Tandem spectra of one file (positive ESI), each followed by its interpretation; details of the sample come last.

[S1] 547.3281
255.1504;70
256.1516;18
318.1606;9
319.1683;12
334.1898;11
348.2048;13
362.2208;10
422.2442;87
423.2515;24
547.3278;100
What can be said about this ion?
Likely formula C32H42N4O4 ([M+H]+, ion C32H43N4O4+). This scan alone may not settle the call. (p = 0.74). RT = 207 s.
Assigned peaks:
318.1606 = C20H20N3O+
319.1683 = C22H23O2+
334.1898 = C21H24N3O+
348.2048 = C22H26N3O+
362.2208 = C23H28N3O+
422.2442 = C25H32N3O3+
423.2515 = C27H35O4+
547.3278 = C32H43N4O4+ (precursor)

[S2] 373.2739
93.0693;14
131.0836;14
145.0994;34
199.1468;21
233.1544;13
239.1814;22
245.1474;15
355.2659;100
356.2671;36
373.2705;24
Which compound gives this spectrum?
Composition C24H37O3+; not identified further. This scan alone may not settle the call. RT = 208 s

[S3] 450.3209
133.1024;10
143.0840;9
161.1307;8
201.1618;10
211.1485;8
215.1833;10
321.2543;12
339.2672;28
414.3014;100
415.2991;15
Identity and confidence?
[M+H]+ of C26H43NO5; best candidate, uncertain: glycodeoxycholic acid, CC(CCC(=O)NCC(=O)O)C1CCC2C3CCC4CC(O)CCC4(C)C3CC(O)C12C. Likely class: Steroids and steroid derivatives. This scan alone may not settle the call. (p = 0.52). RT = 213 s.
Chance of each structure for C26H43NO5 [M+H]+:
glycodeoxycholic acid, CC(CCC(=O)NCC(=O)O)C1CCC2C3CCC4CC(O)CCC4(C)C3CC(O)C12C, p=0.52
not listed, p=0.48
Assigned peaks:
211.1485 = C16H19+
339.2672 = C24H35O+
414.3014 = C26H40NO3+

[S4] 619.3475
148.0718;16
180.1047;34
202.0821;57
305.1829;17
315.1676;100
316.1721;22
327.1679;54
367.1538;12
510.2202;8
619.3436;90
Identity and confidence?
[M+Na]+ of C33H48N4O6; best candidate, uncertain: Stercobilinogen, CCC1C(=O)NC(Cc2[nH]c(Cc3[nH]c(CC4NC(=O)C(C)C4CC)c(C)c3CCC(=O)O)c(CCC(=O)O)c2C)C1C. This scan alone may not settle the call. (p = 0.69). RT = 216 s.
Chance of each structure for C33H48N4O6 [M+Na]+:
Stercobilinogen, CCC1C(=O)NC(Cc2[nH]c(Cc3[nH]c(CC4NC(=O)C(C)C4CC)c(C)c3CCC(=O)O)c(CCC(=O)O)c2C)C1C, p=0.69
not listed, p=0.31
Assigned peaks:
148.0718 = C4H10N3O3+
202.0821 = C7H12N3O4+
367.1538 = C22H23O5+
619.3436 = C33H48N4NaO6+ (precursor)

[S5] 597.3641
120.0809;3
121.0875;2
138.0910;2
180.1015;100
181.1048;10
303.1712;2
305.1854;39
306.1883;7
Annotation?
Likely Stercobilinogen, CCC1C(=O)NC(Cc2[nH]c(Cc3[nH]c(CC4NC(=O)C(C)C4CC)c(C)c3CCC(=O)O)c(CCC(=O)O)c2C)C1C (C33H48N4O6, [M+H]+). Likely class: Tetrapyrroles and derivatives. (p = 0.72). RT = 217 s.
Chance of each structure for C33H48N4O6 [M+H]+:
Stercobilinogen, CCC1C(=O)NC(Cc2[nH]c(Cc3[nH]c(CC4NC(=O)C(C)C4CC)c(C)c3CCC(=O)O)c(CCC(=O)O)c2C)C1C, p=0.72
not listed, p=0.28
Assigned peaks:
180.1015 = C10H14NO2+
305.1854 = C17H25N2O3+

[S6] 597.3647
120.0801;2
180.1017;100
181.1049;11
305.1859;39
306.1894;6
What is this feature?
Likely Stercobilinogen, CCC1C(=O)NC(Cc2[nH]c(Cc3[nH]c(CC4NC(=O)C(C)C4CC)c(C)c3CCC(=O)O)c(CCC(=O)O)c2C)C1C (C33H48N4O6, [M+H]+). Likely class: Tetrapyrroles and derivatives. (p = 0.72). RT = 218 s.
Chance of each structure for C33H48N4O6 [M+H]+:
Stercobilinogen, CCC1C(=O)NC(Cc2[nH]c(Cc3[nH]c(CC4NC(=O)C(C)C4CC)c(C)c3CCC(=O)O)c(CCC(=O)O)c2C)C1C, p=0.72
not listed, p=0.28
Assigned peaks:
180.1017 = C10H14NO2+
305.1859 = C17H25N2O3+

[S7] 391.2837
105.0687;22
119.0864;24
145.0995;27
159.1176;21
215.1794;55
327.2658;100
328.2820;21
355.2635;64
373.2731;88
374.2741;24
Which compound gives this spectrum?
Tentatively 12-Ketolithocholic acid, CC(CCC(=O)O)C1CCC2C3CCC4CC(O)CCC4(C)C3CC(=O)C12C or a related isomer (C24H38O4, [M+H]+). Likely class: Steroids and steroid derivatives. (p = 0.51). RT = 218 s.
Chance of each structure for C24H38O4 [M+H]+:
12-Ketolithocholic acid, CC(CCC(=O)O)C1CCC2C3CCC4CC(O)CCC4(C)C3CC(=O)C12C, p=0.23
3beta-Hydroxy-11-oxo-5beta-cholan-24-oic Acid, CC(CCC(=O)O)C1CCC2C3CCC4CC(O)CCC4(C)C3C(=O)CC12C, p=0.08
3a,7k-chenodeoxy-cholic-acid, CC(CCC(=O)O)C1CCC2C3C(=O)CC4CC(O)CCC4(C)C3CCC12C, p=0.05
not listed, p=0.64
Assigned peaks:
105.0687 = C8H9+
215.1794 = C16H23+
327.2658 = C23H35O+
355.2635 = C24H35O2+
373.2731 = C24H37O3+

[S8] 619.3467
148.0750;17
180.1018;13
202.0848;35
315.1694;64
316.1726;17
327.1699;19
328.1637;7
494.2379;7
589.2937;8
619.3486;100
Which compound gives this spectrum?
Likely Stercobilinogen, CCC1C(=O)NC(Cc2[nH]c(Cc3[nH]c(CC4NC(=O)C(C)C4CC)c(C)c3CCC(=O)O)c(CCC(=O)O)c2C)C1C (C33H48N4O6, [M+Na]+). This scan alone may not settle the call. (p = 0.72). RT = 218 s.
Chance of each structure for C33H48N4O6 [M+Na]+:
Stercobilinogen, CCC1C(=O)NC(Cc2[nH]c(Cc3[nH]c(CC4NC(=O)C(C)C4CC)c(C)c3CCC(=O)O)c(CCC(=O)O)c2C)C1C, p=0.72
not listed, p=0.28
Assigned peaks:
148.0750 = C9H10NO+
180.1018 = C10H14NO2+
619.3486 = C33H48N4NaO6+ (precursor)

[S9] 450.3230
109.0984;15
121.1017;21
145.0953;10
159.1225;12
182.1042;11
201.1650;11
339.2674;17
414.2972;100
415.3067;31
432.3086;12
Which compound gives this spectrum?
[M+H]+ of C26H43NO5; probably glycodeoxycholic acid, CC(CCC(=O)NCC(=O)O)C1CCC2C3CCC4CC(O)CCC4(C)C3CC(O)C12C or a near isomer. Likely class: Steroids and steroid derivatives. (p = 0.76). RT = 218 s.
Chance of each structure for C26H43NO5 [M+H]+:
glycodeoxycholic acid, CC(CCC(=O)NCC(=O)O)C1CCC2C3CCC4CC(O)CCC4(C)C3CC(O)C12C, p=0.18
Glycoursodeoxycholic acid, CC(CCC(=O)NCC(=O)O)C1CCC2C3C(O)CC4CC(O)CCC4(C)C3CCC12C, p=0.09
CC(CCC(=O)NCC(=O)O)C1CCC2C3C(O)CC4CCCCC4(C)C3CC(O)C12C (in silico), p=0.06
not listed, p=0.67
Assigned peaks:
121.1017 = C9H13+
339.2674 = C24H35O+
414.2972 = C26H40NO3+
415.3067 = C26H41NO3+•
432.3086 = C26H42NO4+

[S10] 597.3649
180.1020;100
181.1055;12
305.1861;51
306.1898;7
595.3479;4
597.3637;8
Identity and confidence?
Likely Stercobilinogen, CCC1C(=O)NC(Cc2[nH]c(Cc3[nH]c(CC4NC(=O)C(C)C4CC)c(C)c3CCC(=O)O)c(CCC(=O)O)c2C)C1C (C33H48N4O6, [M+H]+). Likely class: Tetrapyrroles and derivatives. (p = 0.72). RT = 219 s.
Chance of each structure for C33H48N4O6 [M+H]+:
Stercobilinogen, CCC1C(=O)NC(Cc2[nH]c(Cc3[nH]c(CC4NC(=O)C(C)C4CC)c(C)c3CCC(=O)O)c(CCC(=O)O)c2C)C1C, p=0.72
not listed, p=0.28
Assigned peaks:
180.1020 = C10H14NO2+
305.1861 = C17H25N2O3+
597.3637 = C33H49N4O6+ (precursor)

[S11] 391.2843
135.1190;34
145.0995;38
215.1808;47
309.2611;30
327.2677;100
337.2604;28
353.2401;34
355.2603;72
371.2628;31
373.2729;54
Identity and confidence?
Composition C24H39O4+; not identified further. Much of the strong signal is not assigned to this ion. RT = 219 s

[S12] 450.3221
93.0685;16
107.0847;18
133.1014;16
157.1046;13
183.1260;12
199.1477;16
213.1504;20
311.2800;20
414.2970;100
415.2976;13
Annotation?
Tentatively Glycoursodeoxycholic acid, CC(CCC(=O)NCC(=O)O)C1CCC2C3C(O)CC4CC(O)CCC4(C)C3CCC12C or a related isomer (C26H43NO5, [M+H]+). (p = 0.56). RT = 219 s.
Assigned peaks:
107.0847 = C8H11+
133.1014 = C10H13+
199.1477 = C15H19+
213.1504 = C15H19N+•
414.2970 = C26H40NO3+

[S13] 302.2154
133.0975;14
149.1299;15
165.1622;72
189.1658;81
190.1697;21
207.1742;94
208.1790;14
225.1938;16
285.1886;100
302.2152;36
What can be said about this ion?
Neutral losses: NH3 to 285.1886. Formula candidates: C16H32NO2S+ 0.52. The first would be C16H31NO2S as [M+H]+. Under C16H32NO2S+: fragment formulas: 285.1886 C16H29O2S+, 207.1742 C14H23O+, 189.1658 C11H25S+. RT = 220 s

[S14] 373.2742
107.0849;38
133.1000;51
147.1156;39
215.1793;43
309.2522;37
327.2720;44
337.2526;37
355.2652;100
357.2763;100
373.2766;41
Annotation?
Composition C24H37O3+; not identified further. RT = 222 s

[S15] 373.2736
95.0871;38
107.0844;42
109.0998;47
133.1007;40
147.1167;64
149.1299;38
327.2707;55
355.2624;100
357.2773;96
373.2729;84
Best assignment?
Composition C24H37O3+; not identified further. RT = 223 s

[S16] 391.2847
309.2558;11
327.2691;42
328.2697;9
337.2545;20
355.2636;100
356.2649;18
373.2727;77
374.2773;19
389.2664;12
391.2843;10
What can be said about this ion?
[M+H]+ of C24H38O4; best candidate, uncertain: 12-Ketolithocholic acid, CC(CCC(=O)O)C1CCC2C3CCC4CC(O)CCC4(C)C3CC(=O)C12C. Likely class: Steroids and steroid derivatives. (p = 0.58). RT = 224 s.
Chance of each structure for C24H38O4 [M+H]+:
12-Ketolithocholic acid, CC(CCC(=O)O)C1CCC2C3CCC4CC(O)CCC4(C)C3CC(=O)C12C, p=0.58
CC(CCC(=O)O)C1CCC2C3CCC4CCCCC4(C)C3C(=O)C(O)C12C, p=0.07
3beta-Hydroxy-11-oxo-5beta-cholan-24-oic Acid, CC(CCC(=O)O)C1CCC2C3CCC4CC(O)CCC4(C)C3C(=O)CC12C, p=0.04
3a,7k-chenodeoxy-cholic-acid, CC(CCC(=O)O)C1CCC2C3C(=O)CC4CC(O)CCC4(C)C3CCC12C, p=0.04
7beta-Hydroxy-12-oxo-5beta-cholan-24-oic Acid, CC(CCC(=O)O)C1CCC2C3C(O)CC4CCCCC4(C)C3CC(=O)C12C, p=0.04
not listed, p=0.23
Assigned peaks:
309.2558 = C23H33+
327.2691 = C23H35O+
355.2636 = C24H35O2+
373.2727 = C24H37O3+
391.2843 = C24H39O4+ (precursor)

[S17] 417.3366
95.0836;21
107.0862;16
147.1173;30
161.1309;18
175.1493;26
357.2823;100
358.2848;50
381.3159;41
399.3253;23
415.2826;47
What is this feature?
Composition C27H45O3+; not identified further. RT = 229 s

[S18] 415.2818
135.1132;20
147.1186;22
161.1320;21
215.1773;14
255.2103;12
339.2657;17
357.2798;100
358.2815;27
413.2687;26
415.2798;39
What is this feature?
Likely formula C24H40O4 ([M+Na]+, ion C24H40NaO4+). Likely class: Steroids and steroid derivatives. (p = 0.97). RT = 231 s.
Chance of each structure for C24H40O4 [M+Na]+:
Avideoxycholic acid, CC(CCC(=O)O)C1C(O)CC2C3CCC4CC(O)CCC4(C)C3CCC21C, p=0.09
CC(CCC(=O)O)C1CCC2C3CCC4CC(O)CCC4(C)C3C(O)CC12C, p=0.06
CC(CCC(=O)O)C1CCC2C1C(C)CC1C2C(O)CC2CC(O)CCC21C, p=0.03
not listed, p=0.82
Assigned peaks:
161.1320 = C12H17+
255.2103 = C19H27+
357.2798 = C24H37O2+
415.2798 = C24H40NaO4+ (precursor)

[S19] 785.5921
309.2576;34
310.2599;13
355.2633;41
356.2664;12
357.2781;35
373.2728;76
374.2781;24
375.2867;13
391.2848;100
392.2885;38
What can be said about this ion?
Tentative composition C48H81O8+. (p = 0.58). RT = 231 s.
Assigned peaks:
309.2576 = C23H33+
355.2633 = C24H35O2+
357.2781 = C24H37O2+
373.2728 = C24H37O3+
375.2867 = C24H39O3+
391.2848 = C24H39O4+

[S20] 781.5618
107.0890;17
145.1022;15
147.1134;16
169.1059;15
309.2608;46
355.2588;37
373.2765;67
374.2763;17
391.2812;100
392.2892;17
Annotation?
Tentative composition C48H77O8+. This scan alone may not settle the call. RT = 234 s

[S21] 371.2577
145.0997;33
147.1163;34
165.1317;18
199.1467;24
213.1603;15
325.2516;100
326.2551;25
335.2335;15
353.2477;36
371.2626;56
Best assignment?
Neutral losses: H2O to 353.2477, CH2O2 to 325.2516. Formula candidates: C24H35O3+ 0.93. Under C24H35O3+: peaks explained: 353.2477 C24H33O2+, 325.2516 C23H33O+, 199.1467 C15H19+, 147.1163 C11H15+. RT = 236 s

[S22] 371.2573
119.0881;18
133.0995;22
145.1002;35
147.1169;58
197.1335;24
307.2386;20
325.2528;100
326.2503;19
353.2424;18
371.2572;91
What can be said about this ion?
Composition C24H35O3+; not identified further. This scan alone may not settle the call. (p = 0.98). RT = 237 s.
Chance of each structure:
3,12-Diketocholanic acid, CC(CCC(=O)O)C1CCC2C3CCC4CC(=O)CCC4(C)C3CC(=O)C12C as [M+H-H2O]+, p=0.24
3-Oxo-5beta-chola-7,9(11)-dien-24-oic Acid, CC(CCC(=O)O)C1CCC2C3=CCC4CC(=O)CCC4(C)C3=CCC21C as [M+H]+, p=0.09
3,6-Diketocholanic acid, CC(CCC(=O)O)C1CCC2C3CC(=O)C4CC(=O)CCC4(C)C3CCC12C as [M+H-H2O]+, p=0.04
3,7-Diketocholanic acid, CC(CCC(=O)O)C1CCC2C3C(=O)CC4CC(=O)CCC4(C)C3CCC12C as [M+H-H2O]+, p=0.04
not listed, p=0.59
Assigned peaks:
145.1002 = C11H13+
147.1169 = C11H15+
325.2528 = C23H33O+
371.2572 = C24H35O3+ (precursor)

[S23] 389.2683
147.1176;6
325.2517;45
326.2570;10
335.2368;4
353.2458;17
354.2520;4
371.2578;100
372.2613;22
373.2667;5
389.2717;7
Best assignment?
Tentatively 3,12-Diketocholanic acid, CC(CCC(=O)O)C1CCC2C3CCC4CC(=O)CCC4(C)C3CC(=O)C12C or a related isomer (C24H36O4, [M+H]+). Likely class: Steroids and steroid derivatives. (p = 0.51). RT = 238 s.
Chance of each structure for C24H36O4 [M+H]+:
3,12-Diketocholanic acid, CC(CCC(=O)O)C1CCC2C3CCC4CC(=O)CCC4(C)C3CC(=O)C12C, p=0.32
7,12-Dioxo-5beta-cholan-24-oic acid, CC(CCC(=O)O)C1CCC2C3C(=O)CC4CCCCC4(C)C3CC(=O)C12C, p=0.05
not listed, p=0.63
Assigned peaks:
325.2517 = C23H33O+
335.2368 = C24H31O+
353.2458 = C24H33O2+
371.2578 = C24H35O3+
389.2717 = C24H37O4+ (precursor)

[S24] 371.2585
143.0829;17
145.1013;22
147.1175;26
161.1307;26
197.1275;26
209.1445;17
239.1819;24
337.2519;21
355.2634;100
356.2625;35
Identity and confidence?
Composition C24H35O3+; not identified further. Much of the strong signal is not assigned to this ion. RT = 238 s

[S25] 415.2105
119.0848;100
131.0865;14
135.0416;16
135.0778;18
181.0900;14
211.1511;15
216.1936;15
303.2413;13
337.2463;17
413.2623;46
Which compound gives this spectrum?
Composition C24H31O6+; not identified further. This scan alone may not settle the call. Much of the strong signal is not assigned to this ion. RT = 240 s

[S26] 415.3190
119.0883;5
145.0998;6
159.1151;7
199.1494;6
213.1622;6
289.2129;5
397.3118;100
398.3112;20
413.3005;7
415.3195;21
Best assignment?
Tentatively trihydroxycholestanoic acid, CC(CCCC(C)C1CCC2C3C(O)CC4CC(O)CCC4(C)C3CC(O)C12C)C(=O)O or a related isomer (C27H46O5, [M+H-2H2O]+). Likely class: Steroids and steroid derivatives. This scan alone may not settle the call. (p = 0.70). RT = 256 s.
Chance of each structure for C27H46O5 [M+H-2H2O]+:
trihydroxycholestanoic acid, CC(CCCC(C)C1CCC2C3C(O)CC4CC(O)CCC4(C)C3CC(O)C12C)C(=O)O, p=0.22
1beta,3alpha,7alpha-trihydroxy-5beta-cholestan-26-oic acid, CC(CCCC(C)C1CCC2C3C(O)CC4CC(O)CC(O)C4(C)C3CCC12C)C(=O)O, p=0.03
CCC1C(O)C2C(CC(O)C3(C)C(C(C)CC(C)C(=O)O)CCC23)C2(C)CCC(O)CC12, p=0.03
not listed, p=0.72
Assigned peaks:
145.0998 = C11H13+
213.1622 = C16H21+
397.3118 = C27H41O2+
415.3195 = C27H43O3+ (precursor)

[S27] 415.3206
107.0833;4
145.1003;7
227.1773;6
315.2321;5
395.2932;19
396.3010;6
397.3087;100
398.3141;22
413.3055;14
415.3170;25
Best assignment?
[M+H-2H2O]+ of C27H46O5; probably trihydroxycholestanoic acid, CC(CCCC(C)C1CCC2C3C(O)CC4CC(O)CCC4(C)C3CC(O)C12C)C(=O)O or a near isomer. Likely class: Steroids and steroid derivatives. (p = 0.75). RT = 257 s.
Chance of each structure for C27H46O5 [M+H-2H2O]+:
trihydroxycholestanoic acid, CC(CCCC(C)C1CCC2C3C(O)CC4CC(O)CCC4(C)C3CC(O)C12C)C(=O)O, p=0.21
CC(CCCC(C)C1CC(O)C2C3C(O)CC4CC(O)CCC4(C)C3CCC12C)C(=O)O, p=0.04
CCC1C(O)C2C(CC(O)C3(C)C(C(C)CC(C)C(=O)O)CCC23)C2(C)CCC(O)CC12, p=0.03
not listed, p=0.72
Assigned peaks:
145.1003 = C11H13+
315.2321 = C21H31O2+
397.3087 = C27H41O2+
415.3170 = C27H43O3+ (precursor)

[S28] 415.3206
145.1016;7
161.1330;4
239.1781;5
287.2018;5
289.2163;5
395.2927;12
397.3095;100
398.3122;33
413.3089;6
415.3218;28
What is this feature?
[M+H-2H2O]+ of C27H46O5; probably trihydroxycholestanoic acid, CC(CCCC(C)C1CCC2C3C(O)CC4CC(O)CCC4(C)C3CC(O)C12C)C(=O)O or a near isomer. Likely class: Steroids and steroid derivatives. (p = 0.77). RT = 257 s.
Chance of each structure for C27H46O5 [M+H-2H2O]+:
trihydroxycholestanoic acid, CC(CCCC(C)C1CCC2C3C(O)CC4CC(O)CCC4(C)C3CC(O)C12C)C(=O)O, p=0.22
CC(CCCC(C)C1CC(O)C2C3C(O)CC4CC(O)CCC4(C)C3CCC12C)C(=O)O, p=0.04
CCC1C(O)C2C(CC(O)C3(C)C(C(C)CC(C)C(=O)O)CCC23)C2(C)CCC(O)CC12, p=0.03
not listed, p=0.71
Assigned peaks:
145.1016 = C11H13+
161.1330 = C12H17+
239.1781 = C18H23+
287.2018 = C19H27O2+
289.2163 = C19H29O2+
397.3095 = C27H41O2+
415.3218 = C27H43O3+ (precursor)

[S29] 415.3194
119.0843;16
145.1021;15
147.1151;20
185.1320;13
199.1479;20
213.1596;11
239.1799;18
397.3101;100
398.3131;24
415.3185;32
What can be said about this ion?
Likely formula C27H46O5 ([M+H-2H2O]+, ion C27H43O3+). Likely class: Steroids and steroid derivatives. (p = 0.82). RT = 258 s.
Chance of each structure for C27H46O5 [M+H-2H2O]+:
CCC1C(O)C2C(CC(O)C3(C)C(C(C)CC(C)C(=O)O)CCC23)C2(C)CCC(O)CC12, p=0.06
trihydroxycholestanoic acid, CC(CCCC(C)C1CCC2C3C(O)CC4CC(O)CCC4(C)C3CC(O)C12C)C(=O)O, p=0.05
Anhydroscymnol, CC(CCC1OCC1CO)C1CCC2C3C(O)CC4CC(O)CCC4(C)C3CC(O)C12C, p=0.03
not listed, p=0.86
Assigned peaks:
119.0843 = C9H11+
185.1320 = C14H17+
199.1479 = C15H19+
239.1799 = C18H23+
397.3101 = C27H41O2+
415.3185 = C27H43O3+ (precursor)

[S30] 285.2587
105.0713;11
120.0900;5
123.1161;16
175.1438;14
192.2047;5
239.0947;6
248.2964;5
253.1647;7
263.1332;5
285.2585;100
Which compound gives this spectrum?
Tentative composition C21H33+. This scan alone may not settle the call. RT = 262 s

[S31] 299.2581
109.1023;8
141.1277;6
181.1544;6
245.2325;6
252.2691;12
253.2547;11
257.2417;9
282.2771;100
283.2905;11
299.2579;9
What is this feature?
Tentative composition C18H35O3+. Much of the strong signal is not assigned to this ion. RT = 264 s

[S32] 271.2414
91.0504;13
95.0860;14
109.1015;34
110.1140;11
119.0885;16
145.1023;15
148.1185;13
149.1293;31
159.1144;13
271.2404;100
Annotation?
Tentative composition C20H31+. RT = 294 s

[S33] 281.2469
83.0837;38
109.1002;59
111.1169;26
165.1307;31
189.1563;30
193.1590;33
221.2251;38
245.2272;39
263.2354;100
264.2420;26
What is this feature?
Tentatively the lipid FA 18:2 (C18H32O2, [M+H]+). Much of the strong signal is not assigned to this ion. RT = 299 s

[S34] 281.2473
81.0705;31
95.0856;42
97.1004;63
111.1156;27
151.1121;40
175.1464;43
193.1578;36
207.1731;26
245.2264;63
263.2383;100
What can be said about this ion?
Composition C18H33O2+; not identified further. Likely class: Fatty Acyls. (p = 1.00). RT = 300 s.
Assigned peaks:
81.0705 = C6H9+
95.0856 = C7H11+
97.1004 = C7H13+
111.1156 = C8H15+
151.1121 = C10H15O+
193.1578 = C13H21O+
207.1731 = C14H23O+
245.2264 = C18H29+

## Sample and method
Organism or sample type: Homo sapiens
Mass spectrometer: maXis
Study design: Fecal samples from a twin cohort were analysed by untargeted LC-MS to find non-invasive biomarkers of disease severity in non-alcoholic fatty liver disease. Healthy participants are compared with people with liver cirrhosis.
Sample: material: feces; method: reverse phase C18, ESI positive, maXis II; clinical group: healthy; extract: methanol-water (1:1)
Data set: twin study
MassIVE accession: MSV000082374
